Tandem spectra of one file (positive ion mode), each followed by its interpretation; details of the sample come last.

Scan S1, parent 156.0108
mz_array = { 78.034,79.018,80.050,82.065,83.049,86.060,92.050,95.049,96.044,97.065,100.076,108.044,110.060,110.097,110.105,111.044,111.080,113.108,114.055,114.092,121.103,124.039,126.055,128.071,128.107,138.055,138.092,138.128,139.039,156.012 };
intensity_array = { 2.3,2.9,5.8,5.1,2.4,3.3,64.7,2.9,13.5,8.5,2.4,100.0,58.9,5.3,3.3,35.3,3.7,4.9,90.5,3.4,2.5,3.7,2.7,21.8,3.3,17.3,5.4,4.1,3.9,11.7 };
Ion formula probably C6H6NO2S+. A better scan would help confirm this. tR 4.4 min.

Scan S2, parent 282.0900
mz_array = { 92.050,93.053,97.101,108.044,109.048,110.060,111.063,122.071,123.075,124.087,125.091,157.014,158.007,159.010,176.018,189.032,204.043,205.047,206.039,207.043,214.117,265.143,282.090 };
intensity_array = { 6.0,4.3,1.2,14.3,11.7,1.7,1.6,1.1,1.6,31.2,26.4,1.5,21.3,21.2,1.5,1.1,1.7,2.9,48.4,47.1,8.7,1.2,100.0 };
By mass alone: 124.087 C6H10N3+, 108.044 C6H6NO+, 92.050 C6H6N+. No confident formula. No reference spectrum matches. tR 4.1 min.

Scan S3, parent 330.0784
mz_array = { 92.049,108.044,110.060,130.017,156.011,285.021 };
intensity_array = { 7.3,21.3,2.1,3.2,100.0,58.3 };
Losses from the precursor: C2H7N to 285.021. By mass alone: 108.044 C6H6NO+, 92.049 C6H6N+. Formula candidates: C9H20N3O6S2+ 0.17. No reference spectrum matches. tR 5.0 min.

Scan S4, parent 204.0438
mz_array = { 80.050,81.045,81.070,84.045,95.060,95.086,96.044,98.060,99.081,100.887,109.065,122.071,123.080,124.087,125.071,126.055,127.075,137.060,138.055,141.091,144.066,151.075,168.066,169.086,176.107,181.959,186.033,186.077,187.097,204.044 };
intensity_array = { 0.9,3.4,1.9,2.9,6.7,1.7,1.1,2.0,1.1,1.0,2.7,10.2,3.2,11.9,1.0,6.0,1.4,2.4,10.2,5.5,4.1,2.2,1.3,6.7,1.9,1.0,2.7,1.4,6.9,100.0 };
Ion C6H10N3O3S+, likely [M+H]+ of C6H9N3O3S; structure open. tR 4.1 min.
Ranked candidates for C6H9N3O3S [M+H]+: (4-amino-2-methylpyrimidin-5-yl)methanesulfonic acid, Cc1ncc(CS(=O)(=O)O)c(N)n1 9%; O=S(=O)(O)CCNc1ncccn1 (in silico) 4%; 2,4,5-triaminobenzenesulfonic acid, Nc1cc(N)c(S(=O)(=O)O)cc1N 3%; not listed 84%
Fragment ions: 80.050 C5H6N+ (CH4N2O3S lost); 81.045 C4H5N2+ (C2H5NO3S lost); 84.045 C4H6NO+ (C2H4N2O2S lost); 95.060 C5H7N2+ (CH3NO3S lost); 96.044 C5H6NO+ (CH4N2O2S lost); 98.060 C5H8NO+ (CH2N2O2S lost); 122.071 C6H8N3+ (H2O3S lost); 124.087 C6H10N3+ (SO3 lost); 125.071 C6H9N2O+ (HNO2S lost); 126.055 C6H8NO2+ (H2N2OS lost); 144.066 C6H10NO3+ (N2S lost); 186.033 C6H8N3O2S+ (H2O lost); 204.044 C6H10N3O3S+ precursor

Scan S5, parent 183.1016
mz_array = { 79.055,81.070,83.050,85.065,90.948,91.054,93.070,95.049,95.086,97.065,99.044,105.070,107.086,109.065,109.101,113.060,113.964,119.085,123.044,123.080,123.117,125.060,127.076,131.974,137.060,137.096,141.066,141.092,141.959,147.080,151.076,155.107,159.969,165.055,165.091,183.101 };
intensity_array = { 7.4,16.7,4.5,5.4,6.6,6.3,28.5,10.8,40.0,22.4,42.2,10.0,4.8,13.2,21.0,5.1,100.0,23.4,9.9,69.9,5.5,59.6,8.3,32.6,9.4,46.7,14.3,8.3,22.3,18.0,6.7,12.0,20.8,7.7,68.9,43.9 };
Ion C10H15O3+, likely [M+H]+ of C10H14O3; structure open. tR 1.9 min.
Fragment ions: 79.055 C6H7+ (C4H8O3 lost); 81.070 C6H9+ (C4H6O3 lost); 83.050 C5H7O+ (C5H8O2 lost); 85.065 C5H9O+ (C5H6O2 lost); 91.054 C7H7+ (C3H8O3 lost); 93.070 C7H9+ (C3H6O3 lost); 95.049 C6H7O+ (C4H8O2 lost); 95.086 C7H11+ (C3H4O3 lost); 97.065 C6H9O+ (C4H6O2 lost); 99.044 C5H7O2+ (C5H8O lost); 105.070 C8H9+ (C2H6O3 lost); 107.086 C8H11+ (C2H4O3 lost); 109.065 C7H9O+ (C3H6O2 lost); 109.101 C8H13+ (C2H2O3 lost); 113.060 C6H9O2+ (C4H6O lost); 119.085 C9H11+ (CH2O2 + H2O lost); 123.044 C7H7O2+ (C3H8O lost); 123.080 C8H11O+ (C2H4O2 lost); 125.060 C7H9O2+ (C3H6O lost); 127.076 C7H11O2+ (C3H4O lost); 137.060 C8H9O2+ (C2H6O lost); 137.096 C9H13O+ (CH2O2 lost); 141.092 C8H13O2+ (C2H2O lost); 147.080 C10H11O+ (2 H2O lost); 151.076 C9H11O2+ (CH4O lost); 155.107 C9H15O2+ (CO lost); 165.091 C10H13O2+ (H2O lost); 183.101 C10H15O3+ precursor

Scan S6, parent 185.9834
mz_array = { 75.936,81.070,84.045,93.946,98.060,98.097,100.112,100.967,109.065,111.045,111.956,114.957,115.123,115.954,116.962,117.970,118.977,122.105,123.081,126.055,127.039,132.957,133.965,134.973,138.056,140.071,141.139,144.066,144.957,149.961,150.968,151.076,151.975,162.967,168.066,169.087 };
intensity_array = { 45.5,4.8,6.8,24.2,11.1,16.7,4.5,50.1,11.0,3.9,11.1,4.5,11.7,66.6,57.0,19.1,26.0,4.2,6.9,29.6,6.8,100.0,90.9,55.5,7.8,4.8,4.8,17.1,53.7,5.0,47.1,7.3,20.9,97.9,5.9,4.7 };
Reads as inorganic or metal-containing ion. tR 0.6 min.

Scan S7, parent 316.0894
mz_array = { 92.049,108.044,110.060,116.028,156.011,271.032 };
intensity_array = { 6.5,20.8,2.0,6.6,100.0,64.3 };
Losses from the precursor: C2H7N to 271.032. By mass alone: 108.044 C6H6NO+, 92.049 C6H6N+. No confident formula. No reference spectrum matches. tR 4.3 min.

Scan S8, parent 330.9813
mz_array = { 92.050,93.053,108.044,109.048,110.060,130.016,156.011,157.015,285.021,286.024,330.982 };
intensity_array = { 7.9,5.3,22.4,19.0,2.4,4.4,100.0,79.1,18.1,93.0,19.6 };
By mass alone: 108.044 C6H6NO+, 92.050 C6H6N+. No confident formula. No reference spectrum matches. tR 5.0 min.

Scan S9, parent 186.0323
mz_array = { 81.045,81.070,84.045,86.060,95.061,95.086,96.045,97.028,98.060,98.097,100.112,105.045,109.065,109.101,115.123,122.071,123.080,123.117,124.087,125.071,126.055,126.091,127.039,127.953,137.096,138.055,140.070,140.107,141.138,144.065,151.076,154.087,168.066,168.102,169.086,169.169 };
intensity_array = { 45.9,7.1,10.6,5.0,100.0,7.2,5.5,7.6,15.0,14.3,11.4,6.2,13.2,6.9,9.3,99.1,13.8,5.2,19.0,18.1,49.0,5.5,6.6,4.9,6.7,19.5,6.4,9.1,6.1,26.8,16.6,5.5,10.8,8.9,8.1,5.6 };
Ion formula probably C6H8N3O2S+. Another ion of the same compound would help confirm this. tR 4.1 min.
Fragment ions: 81.045 C4H5N2+ (C2H3NO2S lost); 84.045 C4H6NO+ (C2H2N2OS lost); 86.060 C4H8NO+ (C2N2OS lost); 95.061 C5H7N2+ (CHNO2S lost); 96.045 C5H6NO+ (CH2N2OS lost); 97.028 C5H5O2+ (CH3N3S lost); 98.060 C5H8NO+ (CN2OS lost); 105.045 C6H5N2+ (H3NO2S lost); 122.071 C6H8N3+ (O2S lost); 126.055 C6H8NO2+ (N2S lost)

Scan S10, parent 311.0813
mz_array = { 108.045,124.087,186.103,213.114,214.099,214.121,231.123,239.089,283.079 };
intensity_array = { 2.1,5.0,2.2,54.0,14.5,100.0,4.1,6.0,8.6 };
Formula candidates: C12H15N4O4S+ 0.40. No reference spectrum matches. tR 4.1 min.

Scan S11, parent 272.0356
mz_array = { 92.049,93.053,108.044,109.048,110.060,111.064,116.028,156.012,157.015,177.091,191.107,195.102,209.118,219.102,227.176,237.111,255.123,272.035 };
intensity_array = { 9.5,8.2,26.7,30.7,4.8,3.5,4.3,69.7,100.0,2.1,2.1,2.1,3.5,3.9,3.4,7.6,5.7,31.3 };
Likely sulfamethizole, Cc1nnc(NS(=O)(=O)c2ccc(N)cc2)s1 (C9H10N4O2S2, [M+H]+). What was isolated is the M+1 isotope of that ion. tR 4.5 min.

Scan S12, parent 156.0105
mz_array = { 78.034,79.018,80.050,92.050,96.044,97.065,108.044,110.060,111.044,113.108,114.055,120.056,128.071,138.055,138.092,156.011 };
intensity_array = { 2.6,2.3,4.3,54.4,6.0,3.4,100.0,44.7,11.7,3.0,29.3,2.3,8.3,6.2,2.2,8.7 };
Ion C6H6NO2S+, likely [M+H]+ of C6H5NO2S; structure open. tR 5.0 min.
Fragment ions: 80.050 C5H6N+ (CO2S lost); 92.050 C6H6N+ (O2S lost); 96.044 C5H6NO+ (COS lost); 108.044 C6H6NO+ (OS lost); 156.011 C6H6NO2S+ precursor

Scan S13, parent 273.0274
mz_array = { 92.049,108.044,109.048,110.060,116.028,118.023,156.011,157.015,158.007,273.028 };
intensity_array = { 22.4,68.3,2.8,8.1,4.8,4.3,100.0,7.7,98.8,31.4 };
By mass alone: 110.060 C6H8NO+, 108.044 C6H6NO+, 92.049 C6H6N+. No confident formula. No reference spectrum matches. tR 4.4 min.

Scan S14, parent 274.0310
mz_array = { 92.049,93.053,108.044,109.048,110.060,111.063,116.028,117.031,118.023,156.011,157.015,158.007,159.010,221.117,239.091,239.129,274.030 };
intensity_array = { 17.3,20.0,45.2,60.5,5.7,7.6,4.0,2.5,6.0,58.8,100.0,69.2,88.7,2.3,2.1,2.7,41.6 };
By mass alone: 108.044 C6H6NO+, 92.049 C6H6N+. No confident formula. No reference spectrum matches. tR 4.3 min.

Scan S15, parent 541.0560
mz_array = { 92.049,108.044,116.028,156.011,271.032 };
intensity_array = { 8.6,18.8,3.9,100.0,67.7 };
The ion at 271.032 would be the monomer if this is a proton-bound dimer. By mass alone: 108.044 C6H6NO+, 92.049 C6H6N+. No confident formula. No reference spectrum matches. tR 4.3 min.

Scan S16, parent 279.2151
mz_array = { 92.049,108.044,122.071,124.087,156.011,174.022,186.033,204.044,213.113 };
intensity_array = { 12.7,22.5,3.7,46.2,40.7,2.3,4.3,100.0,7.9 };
No confident formula. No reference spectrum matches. tR 4.1 min.

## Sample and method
Instrument: Q Exactive
Study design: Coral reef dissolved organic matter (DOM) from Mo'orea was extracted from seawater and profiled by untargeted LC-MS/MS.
Method: Q Exactive LC-MS/MS, PPL extract
Run type: pooled QC
Project: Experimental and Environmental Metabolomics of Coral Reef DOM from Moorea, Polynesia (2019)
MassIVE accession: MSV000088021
